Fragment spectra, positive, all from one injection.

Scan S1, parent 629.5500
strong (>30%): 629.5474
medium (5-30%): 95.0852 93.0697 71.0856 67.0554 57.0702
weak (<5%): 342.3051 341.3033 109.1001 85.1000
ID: By mass alone: 95.0852 C7H11+, 93.0697 C7H9+, 71.0856 C5H11+, 57.0702 C4H9+.

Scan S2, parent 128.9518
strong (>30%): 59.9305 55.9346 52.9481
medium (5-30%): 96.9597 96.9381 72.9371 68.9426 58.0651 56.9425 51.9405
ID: Likely inorganic or metal-containing ion. Confidence 0.80.

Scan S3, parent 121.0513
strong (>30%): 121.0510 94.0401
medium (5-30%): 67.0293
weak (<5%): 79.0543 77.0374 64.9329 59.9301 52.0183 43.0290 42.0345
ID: [M+H]+ of C5H4N4, probably Purine, c1ncc2nc[nH]c2n1. Confidence 0.86.
Peak assignments: 52.0183: C3H2N+ | 67.0293: C3H3N2+ | 94.0401: C4H4N3+ | 121.0510: C5H5N4+ (precursor)
Ranked candidates for C5H4N4 [M+H]+: Purine, c1ncc2nc[nH]c2n1, p=86% | something else, p=14%

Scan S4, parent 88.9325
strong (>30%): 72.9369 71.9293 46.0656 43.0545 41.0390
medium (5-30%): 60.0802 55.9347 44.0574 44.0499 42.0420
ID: Probably not a sample metabolite as such: iron adduct ion, FeHO2+. Confidence 0.97.

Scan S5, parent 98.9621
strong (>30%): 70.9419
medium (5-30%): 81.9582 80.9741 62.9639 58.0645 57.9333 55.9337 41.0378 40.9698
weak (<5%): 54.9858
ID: Likely inorganic or metal-containing ion. Confidence 0.80.

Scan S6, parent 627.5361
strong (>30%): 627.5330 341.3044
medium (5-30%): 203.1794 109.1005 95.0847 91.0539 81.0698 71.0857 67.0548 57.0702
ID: C41H71O4+; most likely C41H72O5 as [M+H-H2O]+. No structure assigned. Confidence 0.77.
Peak assignments: 57.0702: C4H9+ | 67.0548: C5H7+ | 71.0857: C5H11+ | 81.0698: C6H9+ | 91.0539: C7H7+ | 95.0847: C7H11+ | 109.1005: C8H13+ | 203.1794: C15H23+ | 341.3044: C21H41O3+ | 627.5330: C41H71O4+ (precursor)

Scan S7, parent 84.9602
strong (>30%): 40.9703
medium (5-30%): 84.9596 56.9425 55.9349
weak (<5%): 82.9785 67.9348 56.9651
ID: Likely inorganic or metal-containing ion. Confidence 0.80.

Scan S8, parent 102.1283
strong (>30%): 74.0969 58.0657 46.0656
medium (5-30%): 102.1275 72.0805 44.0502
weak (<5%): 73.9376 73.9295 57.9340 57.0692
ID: [M+H]+ of C6H15N, probably Triethylamine, CCN(CC)CC. Confidence 0.80.
Peak assignments: 44.0502: C2H6N+ | 46.0656: C2H8N+ | 58.0657: C3H8N+ | 72.0805: C4H10N+ | 74.0969: C4H12N+ | 102.1275: C6H16N+ (precursor)
Ranked candidates for C6H15N [M+H]+: Triethylamine, CCN(CC)CC, p=80% | something else, p=20%

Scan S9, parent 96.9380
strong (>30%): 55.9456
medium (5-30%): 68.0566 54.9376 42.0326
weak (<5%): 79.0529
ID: Likely inorganic or metal-containing ion. Confidence 0.65.

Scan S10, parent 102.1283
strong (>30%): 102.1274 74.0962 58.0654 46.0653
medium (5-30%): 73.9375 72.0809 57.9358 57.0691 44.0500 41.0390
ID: [M+H]+ of C6H15N, probably Triethylamine, CCN(CC)CC. Confidence 0.80.
Peak assignments: 41.0390: C3H5+ | 44.0500: C2H6N+ | 46.0653: C2H8N+ | 57.0691: C4H9+ | 58.0654: C3H8N+ | 72.0809: C4H10N+ | 74.0962: C4H12N+ | 102.1274: C6H16N+ (precursor)
Ranked candidates for C6H15N [M+H]+: Triethylamine, CCN(CC)CC, p=80% | something else, p=20%

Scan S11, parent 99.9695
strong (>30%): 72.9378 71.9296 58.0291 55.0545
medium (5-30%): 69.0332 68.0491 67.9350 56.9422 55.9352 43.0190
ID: Unknown.

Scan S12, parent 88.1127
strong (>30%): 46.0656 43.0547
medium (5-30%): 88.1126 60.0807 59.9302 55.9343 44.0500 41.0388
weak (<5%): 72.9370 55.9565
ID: C5H14N+; most likely C5H13N as [M+H]+. No structure assigned. Class: Organonitrogen compounds. Confidence 0.89.
Peak assignments: 41.0388: C3H5+ | 43.0547: C3H7+ | 44.0500: C2H6N+ | 46.0656: C2H8N+ | 60.0807: C3H10N+ | 88.1126: C5H14N+ (precursor)
Ranked candidates for C5H13N [M+H]+: N-ethylpropan-1-amine, CCCNCC, p=16% | N,N-dimethylpropan-1-amine, CCCN(C)C, p=8% | N-ethylpropan-2-amine, CCNC(C)C, p=4% | methanidyl-methyl-propan-2-ylazanium, [CH2-][NH+](C)C(C)C, p=3% | something else, p=69%

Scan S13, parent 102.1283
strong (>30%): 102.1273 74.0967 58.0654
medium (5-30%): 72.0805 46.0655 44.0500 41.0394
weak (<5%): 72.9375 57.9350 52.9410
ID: [M+H]+ of C6H15N, probably Triethylamine, CCN(CC)CC. Confidence 0.80.
Peak assignments: 41.0394: C3H5+ | 44.0500: C2H6N+ | 46.0655: C2H8N+ | 58.0654: C3H8N+ | 72.0805: C4H10N+ | 74.0967: C4H12N+ | 102.1273: C6H16N+ (precursor)
Ranked candidates for C6H15N [M+H]+: Triethylamine, CCN(CC)CC, p=80% | something else, p=20%

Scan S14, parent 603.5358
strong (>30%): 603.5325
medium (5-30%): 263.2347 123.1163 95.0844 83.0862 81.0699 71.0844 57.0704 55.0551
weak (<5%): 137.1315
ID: Tentative composition C39H71O4+.
Peak assignments: 55.0551: C4H7+ | 57.0704: C4H9+ | 81.0699: C6H9+ | 83.0862: C6H11+ | 123.1163: C9H15+ | 137.1315: C10H17+ | 603.5325: C39H71O4+ (precursor)

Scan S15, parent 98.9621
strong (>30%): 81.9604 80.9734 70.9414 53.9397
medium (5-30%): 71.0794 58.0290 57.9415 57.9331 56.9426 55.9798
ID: Likely inorganic or metal-containing ion. Confidence 0.80.

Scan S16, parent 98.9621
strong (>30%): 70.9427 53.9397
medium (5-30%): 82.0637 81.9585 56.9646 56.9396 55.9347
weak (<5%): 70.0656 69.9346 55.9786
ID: Likely inorganic or metal-containing ion. Confidence 0.80.

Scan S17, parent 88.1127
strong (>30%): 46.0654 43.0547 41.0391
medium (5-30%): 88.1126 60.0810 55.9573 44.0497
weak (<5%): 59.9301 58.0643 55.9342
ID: C5H14N+; most likely C5H13N as [M+H]+. No structure assigned. Confidence 0.89.
Peak assignments: 41.0391: C3H5+ | 43.0547: C3H7+ | 44.0497: C2H6N+ | 46.0654: C2H8N+ | 60.0810: C3H10N+ | 88.1126: C5H14N+ (precursor)
Ranked candidates for C5H13N [M+H]+: N-ethylpropan-1-amine, CCCNCC, p=16% | N,N-dimethylpropan-1-amine, CCCN(C)C, p=8% | N-ethylpropan-2-amine, CCNC(C)C, p=4% | methanidyl-methyl-propan-2-ylazanium, [CH2-][NH+](C)C(C)C, p=3% | something else, p=69%

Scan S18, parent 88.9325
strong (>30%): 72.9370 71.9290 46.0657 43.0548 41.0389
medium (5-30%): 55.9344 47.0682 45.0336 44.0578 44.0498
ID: Probably not a sample metabolite as such: iron adduct ion, FeHO2+. Confidence 0.97.

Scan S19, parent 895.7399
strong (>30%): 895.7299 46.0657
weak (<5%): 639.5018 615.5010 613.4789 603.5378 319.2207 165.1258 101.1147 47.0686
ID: Ion formula C55H100NaO7+; adduct and structure open. This ion alone may not settle the call.

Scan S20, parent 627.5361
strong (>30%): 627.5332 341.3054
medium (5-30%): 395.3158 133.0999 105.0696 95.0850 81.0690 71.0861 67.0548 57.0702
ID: Candidate ion formulas, none certain: C41H71O4+ (score 0.69, explains 61%). If right, neutral C41H70O4, [M+H]+. Under C41H71O4+: fragment formulas: 395.3158 C24H43O4+, 341.3054 C21H41O3+, 105.0696 C8H9+, 95.0850 C7H11+, 81.0690 C6H9+, 71.0861 C5H11+, 67.0548 C5H7+, 57.0702 C4H9+.

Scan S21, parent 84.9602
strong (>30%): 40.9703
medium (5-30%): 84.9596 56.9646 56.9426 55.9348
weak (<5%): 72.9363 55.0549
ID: Likely inorganic or metal-containing ion. Confidence 0.80.

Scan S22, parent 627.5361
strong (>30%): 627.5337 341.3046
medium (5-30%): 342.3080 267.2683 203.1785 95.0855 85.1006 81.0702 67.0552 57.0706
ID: Tentative composition C41H71O4+. Confidence 0.51.
Peak assignments: 57.0706: C4H9+ | 81.0702: C6H9+ | 85.1006: C6H13+ | 95.0855: C7H11+ | 203.1785: C15H23+ | 267.2683: C18H35O+ | 341.3046: C21H41O3+ | 627.5337: C41H71O4+ (precursor)

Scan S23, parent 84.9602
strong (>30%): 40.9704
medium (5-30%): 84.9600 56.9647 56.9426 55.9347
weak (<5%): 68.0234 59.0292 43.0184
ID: Likely inorganic or metal-containing ion. Confidence 0.80.

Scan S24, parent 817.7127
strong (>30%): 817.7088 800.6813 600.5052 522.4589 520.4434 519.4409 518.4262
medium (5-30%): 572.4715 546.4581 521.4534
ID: Precursor loses NH3 to 800.6813.

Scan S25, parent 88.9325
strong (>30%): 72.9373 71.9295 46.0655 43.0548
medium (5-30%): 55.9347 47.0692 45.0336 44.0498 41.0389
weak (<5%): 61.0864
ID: Probably not a sample metabolite as such: iron adduct ion, FeHO2+. Confidence 0.97.

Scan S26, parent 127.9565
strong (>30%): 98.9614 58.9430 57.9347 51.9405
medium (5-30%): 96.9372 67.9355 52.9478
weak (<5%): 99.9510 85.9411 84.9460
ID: Likely inorganic or metal-containing ion. Confidence 0.80.

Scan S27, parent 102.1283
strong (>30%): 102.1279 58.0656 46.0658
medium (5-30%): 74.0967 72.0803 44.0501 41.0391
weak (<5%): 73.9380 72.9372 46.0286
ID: [M+H]+ of C6H15N, probably Triethylamine, CCN(CC)CC. Confidence 0.80.
Peak assignments: 41.0391: C3H5+ | 44.0501: C2H6N+ | 46.0658: C2H8N+ | 58.0656: C3H8N+ | 72.0803: C4H10N+ | 74.0967: C4H12N+ | 102.1279: C6H16N+ (precursor)
Ranked candidates for C6H15N [M+H]+: Triethylamine, CCN(CC)CC, p=80% | something else, p=20%

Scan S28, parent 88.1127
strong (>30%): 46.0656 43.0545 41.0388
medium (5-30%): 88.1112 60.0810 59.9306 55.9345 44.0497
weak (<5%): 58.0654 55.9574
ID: C5H14N+; most likely C5H13N as [M+H]+. No structure assigned. Confidence 0.89.
Peak assignments: 41.0388: C3H5+ | 43.0545: C3H7+ | 44.0497: C2H6N+ | 46.0656: C2H8N+ | 58.0654: C3H8N+ | 60.0810: C3H10N+ | 88.1112: C5H14N+ (precursor)
Ranked candidates for C5H13N [M+H]+: N-ethylpropan-1-amine, CCCNCC, p=16% | N,N-dimethylpropan-1-amine, CCCN(C)C, p=8% | N-ethylpropan-2-amine, CCNC(C)C, p=4% | methanidyl-methyl-propan-2-ylazanium, [CH2-][NH+](C)C(C)C, p=3% | something else, p=69%

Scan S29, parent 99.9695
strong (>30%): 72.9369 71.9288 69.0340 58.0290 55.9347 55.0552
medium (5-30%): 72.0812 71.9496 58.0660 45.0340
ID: Not annotated.

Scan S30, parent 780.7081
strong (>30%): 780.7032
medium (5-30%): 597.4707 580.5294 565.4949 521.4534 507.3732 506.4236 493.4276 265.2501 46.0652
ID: Tentative composition C48H94NO6+.

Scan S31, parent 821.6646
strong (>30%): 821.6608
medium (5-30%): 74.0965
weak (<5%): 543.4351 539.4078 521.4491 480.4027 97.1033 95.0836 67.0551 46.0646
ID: By mass alone: 74.0965 C4H12N+, 46.0646 C2H8N+.

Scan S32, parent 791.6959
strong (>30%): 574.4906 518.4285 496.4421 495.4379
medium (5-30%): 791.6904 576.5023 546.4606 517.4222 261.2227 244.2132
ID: Tentative composition C49H92NO6+. The selected precursor is its M+1 isotope peak.

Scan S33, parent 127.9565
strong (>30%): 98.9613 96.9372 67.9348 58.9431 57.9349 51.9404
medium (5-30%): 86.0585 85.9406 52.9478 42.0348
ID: Likely inorganic or metal-containing ion. Confidence 0.80.

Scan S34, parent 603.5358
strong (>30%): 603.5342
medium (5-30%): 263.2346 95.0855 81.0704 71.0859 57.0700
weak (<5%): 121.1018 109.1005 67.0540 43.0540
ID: C39H71O4+; most likely C39H72O5 as [M+H-H2O]+. No structure assigned. Confidence 0.83.
Peak assignments: 43.0540: C3H7+ | 57.0700: C4H9+ | 67.0540: C5H7+ | 71.0859: C5H11+ | 81.0704: C6H9+ | 95.0855: C7H11+ | 109.1005: C8H13+ | 121.1018: C9H13+ | 603.5342: C39H71O4+ (precursor)

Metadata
Organism: Homo sapiens
Instrument: 6545 Q-TOF LC/MS
Dose: 30 uL injection
Title: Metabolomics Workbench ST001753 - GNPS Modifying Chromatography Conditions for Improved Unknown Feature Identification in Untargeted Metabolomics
